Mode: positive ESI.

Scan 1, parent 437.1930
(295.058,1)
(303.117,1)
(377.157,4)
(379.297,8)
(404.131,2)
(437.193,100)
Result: Best ion formula, uncertain: C24H30NaO6+. A better scan would help confirm this. RT 740 s.

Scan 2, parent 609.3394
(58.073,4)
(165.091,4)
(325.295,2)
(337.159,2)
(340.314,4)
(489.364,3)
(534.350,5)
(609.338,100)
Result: Best ion formula, uncertain: C32H45N6O6+. A better scan would help confirm this. RT 741 s.

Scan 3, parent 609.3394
(55.054,14) [C4H7+]
(179.033,5) [C9H7O4+]
(308.295,17) [C20H38NO+]
(311.293,19) [C20H39O2+]
(428.361,8)
(532.535,7)
(540.406,2)
(609.338,100) [C32H45N6O6+ (precursor)]
Result: Best ion formula, uncertain: C32H45N6O6+. A better scan would help confirm this. Estimated probability 0.70. RT 741 s.

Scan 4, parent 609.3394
(57.069,92) [C4H9+]
(69.070,41) [C5H9+]
(69.082,8)
(85.101,100) [C6H13+]
(145.050,70)
(150.116,65) [C9H14N2+•]
(252.275,4)
(311.297,34)
(328.300,99) [C23H38N+]
(329.318,11)
Result: Best ion formula, uncertain: C32H45N6O6+. A better scan would help confirm this. Estimated probability 0.69. RT 741 s.

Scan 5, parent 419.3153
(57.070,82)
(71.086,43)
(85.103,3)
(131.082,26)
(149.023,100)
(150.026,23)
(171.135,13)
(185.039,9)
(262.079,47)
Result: Fragments with one fitting formula: 71.086 C5H11+, 57.070 C4H9+. Formula: undetermined. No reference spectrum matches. RT 741 s.

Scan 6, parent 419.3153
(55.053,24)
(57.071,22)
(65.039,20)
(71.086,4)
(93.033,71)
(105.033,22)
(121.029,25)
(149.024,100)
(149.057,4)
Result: Tentatively Diisononyl phthalate, CC(C)CCCCCCOC(=O)c1ccccc1C(=O)OCCCCCCC(C)C or a related isomer (C26H42O4, [M+H]+). RT 742 s.

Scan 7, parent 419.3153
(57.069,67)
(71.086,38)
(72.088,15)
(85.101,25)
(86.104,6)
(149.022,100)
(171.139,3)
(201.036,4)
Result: Fragments with one fitting formula: 85.101 C6H13+, 71.086 C5H11+, 57.069 C4H9+. Formula: undetermined. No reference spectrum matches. RT 743 s.

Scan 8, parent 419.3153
(57.070,83) [C4H9+]
(71.086,53) [C5H11+]
(85.101,30) [C6H13+]
(121.027,4)
(149.022,100)
(150.025,8)
(186.053,16)
(262.079,14)
(293.189,4)
(309.117,6)
Result: Composition C26H43O4+; not identified further. A better scan would help confirm this. Estimated probability 0.98. RT 743 s.
Structure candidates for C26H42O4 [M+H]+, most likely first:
23% Diisononyl phthalate, CC(C)CCCCCCOC(=O)c1ccccc1C(=O)OCCCCCCC(C)C
6% CC(C)CCCCCCCCOC(=O)c1ccccc1C(=O)OCCCCC(C)C
5% Octyl decyl phthalate, CCCCCCCCCCOC(=O)c1ccccc1C(=O)OCCCCCCCC
5% Dinonyl phthalate, CCCCCCCCCOC(=O)c1ccccc1C(=O)OCCCCCCCCC
4% CCCCC(CC)COC(=O)c1ccccc1C(=O)OCCCCCCCC(C)C
57% none of these

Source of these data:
Sample origin: Tunicata
MS platform: 6545 Q-TOF LC/MS
Study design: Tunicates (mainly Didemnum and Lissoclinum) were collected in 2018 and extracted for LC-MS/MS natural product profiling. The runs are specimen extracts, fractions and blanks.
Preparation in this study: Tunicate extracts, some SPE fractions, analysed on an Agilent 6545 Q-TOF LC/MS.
Method: Agilent 6545 Q-TOF LC/MS
Material: tunicate
Project: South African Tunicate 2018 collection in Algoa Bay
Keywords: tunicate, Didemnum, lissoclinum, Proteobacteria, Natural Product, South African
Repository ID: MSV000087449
